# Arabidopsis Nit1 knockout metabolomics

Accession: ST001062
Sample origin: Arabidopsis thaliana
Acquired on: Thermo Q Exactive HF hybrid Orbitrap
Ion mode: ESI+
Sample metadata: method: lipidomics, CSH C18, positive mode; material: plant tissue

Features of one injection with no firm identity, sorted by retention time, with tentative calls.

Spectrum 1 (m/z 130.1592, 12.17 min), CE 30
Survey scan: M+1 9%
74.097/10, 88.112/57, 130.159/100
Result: Neutral losses: C3H6 to 88.112, C4H8 to 74.097. Main product ions: 88.112 C5H14N+, 74.097 C4H12N+. Composition C8H20N+; not identified further.

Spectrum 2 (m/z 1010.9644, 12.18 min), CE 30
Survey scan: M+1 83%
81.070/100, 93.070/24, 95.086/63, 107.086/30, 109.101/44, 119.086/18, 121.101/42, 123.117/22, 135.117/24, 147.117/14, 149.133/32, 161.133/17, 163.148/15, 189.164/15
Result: Low-mass fragments fit 149.133 C11H17+, 109.101 C8H13+, 107.086 C8H11+, 95.086 C7H11+, 81.070 C6H9+.

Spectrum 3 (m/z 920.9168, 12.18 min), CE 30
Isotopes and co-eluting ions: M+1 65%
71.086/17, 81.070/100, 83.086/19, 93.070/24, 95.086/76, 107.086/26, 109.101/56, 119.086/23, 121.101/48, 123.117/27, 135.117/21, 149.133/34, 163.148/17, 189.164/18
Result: Tentative composition C63H118NO2+.

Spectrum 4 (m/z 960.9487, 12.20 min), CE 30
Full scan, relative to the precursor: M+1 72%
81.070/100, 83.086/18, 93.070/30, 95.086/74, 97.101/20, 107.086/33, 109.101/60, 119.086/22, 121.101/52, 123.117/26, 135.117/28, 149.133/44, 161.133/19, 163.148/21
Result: Low-mass fragments fit 149.133 C11H17+, 109.101 C8H13+, 107.086 C8H11+, 95.086 C7H11+, 81.070 C6H9+.

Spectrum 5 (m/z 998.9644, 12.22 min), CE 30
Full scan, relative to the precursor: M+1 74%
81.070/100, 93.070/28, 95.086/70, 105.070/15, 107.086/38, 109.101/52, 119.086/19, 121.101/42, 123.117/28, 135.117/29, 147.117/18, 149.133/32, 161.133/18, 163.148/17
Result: Low-mass fragments fit 149.133 C11H17+, 109.101 C8H13+, 107.086 C8H11+, 95.086 C7H11+, 81.070 C6H9+.

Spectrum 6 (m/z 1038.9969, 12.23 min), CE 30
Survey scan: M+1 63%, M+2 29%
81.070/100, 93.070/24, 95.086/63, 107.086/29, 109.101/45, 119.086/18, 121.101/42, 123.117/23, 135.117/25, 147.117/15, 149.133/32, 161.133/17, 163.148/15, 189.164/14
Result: Low-mass fragments fit 149.133 C11H17+, 109.101 C8H13+, 107.086 C8H11+, 95.086 C7H11+, 81.070 C6H9+.

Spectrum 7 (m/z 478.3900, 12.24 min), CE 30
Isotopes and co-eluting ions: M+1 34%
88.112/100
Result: Composition C29H52NO4+; not identified further. A better scan would help confirm this.

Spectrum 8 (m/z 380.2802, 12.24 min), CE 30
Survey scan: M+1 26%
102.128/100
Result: Tentative composition C22H38NO4+.

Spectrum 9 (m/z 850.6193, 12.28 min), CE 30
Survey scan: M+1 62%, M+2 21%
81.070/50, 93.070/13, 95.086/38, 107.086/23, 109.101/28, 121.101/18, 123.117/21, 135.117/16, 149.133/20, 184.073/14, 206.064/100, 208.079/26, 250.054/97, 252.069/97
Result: Low-mass fragments fit 123.117 C9H15+, 109.101 C8H13+, 107.086 C8H11+, 95.086 C7H11+, 81.070 C6H9+.

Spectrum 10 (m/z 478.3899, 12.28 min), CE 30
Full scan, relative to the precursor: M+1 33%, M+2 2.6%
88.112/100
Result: Composition C29H52NO4+; not identified further. Likely class: Steroids and steroid derivatives.

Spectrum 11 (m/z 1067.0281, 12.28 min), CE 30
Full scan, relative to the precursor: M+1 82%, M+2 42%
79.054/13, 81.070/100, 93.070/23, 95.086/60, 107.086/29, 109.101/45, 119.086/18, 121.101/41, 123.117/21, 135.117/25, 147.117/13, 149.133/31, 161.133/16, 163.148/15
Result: Low-mass fragments fit 149.133 C11H17+, 109.101 C8H13+, 107.086 C8H11+, 95.086 C7H11+, 81.070 C6H9+.

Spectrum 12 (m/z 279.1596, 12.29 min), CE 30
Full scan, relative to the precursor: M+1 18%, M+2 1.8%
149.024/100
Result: [M+H]+ of C16H22O4; a weak lead is Dibutyl phthalate, CCCCOC(=O)c1ccccc1C(=O)OCCCC or something close to it.
Ranked candidates for C16H22O4 [M+H]+: Dibutyl phthalate, CCCCOC(=O)c1ccccc1C(=O)OCCCC 47%; Diisobutyl phthalate, CC(C)COC(=O)c1ccccc1C(=O)OCC(C)C 6%; Octyl hydrogen phthalate, CCCCCCCCOC(=O)c1ccccc1C(=O)O 5%; none of these 42%

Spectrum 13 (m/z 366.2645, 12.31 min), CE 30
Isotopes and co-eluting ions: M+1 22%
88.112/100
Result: Tentative composition C21H36NO4+.

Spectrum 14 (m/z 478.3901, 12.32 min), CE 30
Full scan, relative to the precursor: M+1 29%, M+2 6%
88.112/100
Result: Composition C29H52NO4+; not identified further. A better scan would help confirm this.

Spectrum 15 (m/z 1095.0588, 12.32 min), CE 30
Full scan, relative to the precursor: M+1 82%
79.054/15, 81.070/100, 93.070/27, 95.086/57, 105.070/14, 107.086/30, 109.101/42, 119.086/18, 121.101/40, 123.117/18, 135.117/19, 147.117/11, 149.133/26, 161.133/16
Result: Low-mass fragments fit 109.101 C8H13+, 107.086 C8H11+, 95.086 C7H11+, 93.070 C7H9+, 81.070 C6H9+.

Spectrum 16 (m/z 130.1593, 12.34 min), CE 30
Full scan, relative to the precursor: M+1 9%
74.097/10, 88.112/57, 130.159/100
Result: Neutral losses: C3H6 to 88.112, C4H8 to 74.097. Composition C8H20N+; not identified further.

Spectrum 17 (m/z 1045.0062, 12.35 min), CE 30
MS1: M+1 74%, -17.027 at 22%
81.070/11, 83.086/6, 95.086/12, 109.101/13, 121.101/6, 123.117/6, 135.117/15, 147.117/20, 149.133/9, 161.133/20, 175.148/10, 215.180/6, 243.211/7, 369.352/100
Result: Low-mass fragments fit 161.133 C12H17+, 147.117 C11H15+, 135.117 C10H15+, 109.101 C8H13+, 95.086 C7H11+.

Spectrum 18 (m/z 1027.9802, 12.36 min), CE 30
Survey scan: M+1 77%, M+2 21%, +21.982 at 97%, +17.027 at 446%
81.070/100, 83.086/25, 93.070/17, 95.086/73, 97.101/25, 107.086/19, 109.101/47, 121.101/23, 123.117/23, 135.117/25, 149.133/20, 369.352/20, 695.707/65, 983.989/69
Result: Neutral losses: CO2 to 983.989. Low-mass fragments fit 109.101 C8H13+, 97.101 C7H13+, 95.086 C7H11+, 83.086 C6H11+, 81.070 C6H9+.

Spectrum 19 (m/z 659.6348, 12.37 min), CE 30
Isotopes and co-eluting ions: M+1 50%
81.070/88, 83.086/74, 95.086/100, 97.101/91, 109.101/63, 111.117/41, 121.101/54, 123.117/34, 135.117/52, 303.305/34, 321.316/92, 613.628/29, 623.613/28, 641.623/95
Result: Neutral losses: H2O to 641.623, 2 H2O to 623.613, CH2O2 to 613.628. Fragments: 641.623 C44H81O2+, 95.086 C7H11+. Tentatively the lipid FA 44:3;O (C44H82O3, [M+H]+).

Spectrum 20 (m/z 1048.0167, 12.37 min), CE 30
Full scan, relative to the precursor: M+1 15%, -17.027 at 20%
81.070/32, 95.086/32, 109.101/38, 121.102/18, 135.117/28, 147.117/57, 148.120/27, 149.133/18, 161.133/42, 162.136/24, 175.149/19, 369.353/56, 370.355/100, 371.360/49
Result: Low-mass fragments fit 161.133 C12H17+, 147.117 C11H15+, 109.101 C8H13+, 95.086 C7H11+, 81.070 C6H9+.

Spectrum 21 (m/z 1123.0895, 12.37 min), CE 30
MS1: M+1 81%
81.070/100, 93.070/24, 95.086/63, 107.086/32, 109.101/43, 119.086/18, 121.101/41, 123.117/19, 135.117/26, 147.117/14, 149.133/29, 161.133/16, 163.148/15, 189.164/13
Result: Low-mass fragments fit 149.133 C11H17+, 109.101 C8H13+, 107.086 C8H11+, 95.086 C7H11+, 81.070 C6H9+.

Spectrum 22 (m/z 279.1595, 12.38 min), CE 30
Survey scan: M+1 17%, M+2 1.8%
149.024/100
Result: [M+H]+ of C16H22O4; a weak lead is Dibutyl phthalate, CCCCOC(=O)c1ccccc1C(=O)OCCCC or something close to it. Likely class: Benzene and substituted derivatives.
Ranked candidates for C16H22O4 [M+H]+: Dibutyl phthalate, CCCCOC(=O)c1ccccc1C(=O)OCCCC 48%; Diisobutyl phthalate, CC(C)COC(=O)c1ccccc1C(=O)OCC(C)C 4%; Butyl isobutyl phthalate, CCCCOC(=O)c1ccccc1C(=O)OCC(C)C 3%; Octyl hydrogen phthalate, CCCCCCCCOC(=O)c1ccccc1C(=O)O 3%; none of these 42%

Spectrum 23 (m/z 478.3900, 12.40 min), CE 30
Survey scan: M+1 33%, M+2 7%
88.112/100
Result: Tentative composition C29H52NO4+. Likely class: Steroids and steroid derivatives. A better scan would help confirm this.

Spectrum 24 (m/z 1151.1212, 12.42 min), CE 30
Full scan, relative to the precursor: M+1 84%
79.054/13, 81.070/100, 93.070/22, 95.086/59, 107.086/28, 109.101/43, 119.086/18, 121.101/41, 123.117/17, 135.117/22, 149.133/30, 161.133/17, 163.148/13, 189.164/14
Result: Low-mass fragments fit 149.133 C11H17+, 109.101 C8H13+, 107.086 C8H11+, 95.086 C7H11+, 81.070 C6H9+.

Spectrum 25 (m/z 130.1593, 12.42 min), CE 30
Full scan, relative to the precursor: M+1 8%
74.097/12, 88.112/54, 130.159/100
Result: Neutral losses: C3H6 to 88.112, C4H8 to 74.097. Composition C8H20N+; not identified further.

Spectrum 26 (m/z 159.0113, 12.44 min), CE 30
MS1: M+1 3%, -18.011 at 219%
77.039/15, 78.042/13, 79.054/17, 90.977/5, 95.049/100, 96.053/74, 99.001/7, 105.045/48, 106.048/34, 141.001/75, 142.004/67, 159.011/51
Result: Neutral losses: H2O to 141.001, SO3 to 79.054. C6H6O3S, seen as [M+H]+; assigned to Benzenesulfonic acid, O=S(=O)(O)c1ccccc1.

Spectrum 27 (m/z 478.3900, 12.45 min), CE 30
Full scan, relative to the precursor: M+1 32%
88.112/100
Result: Composition C29H52NO4+; not identified further. A better scan would help confirm this.

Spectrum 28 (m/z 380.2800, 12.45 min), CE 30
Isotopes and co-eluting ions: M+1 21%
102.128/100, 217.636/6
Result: Composition C22H38NO4+; not identified further.

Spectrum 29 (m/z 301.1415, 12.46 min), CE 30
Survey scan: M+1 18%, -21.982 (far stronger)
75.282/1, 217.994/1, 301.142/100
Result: Tentative composition C16H22NaO4+. A better scan would help confirm this.
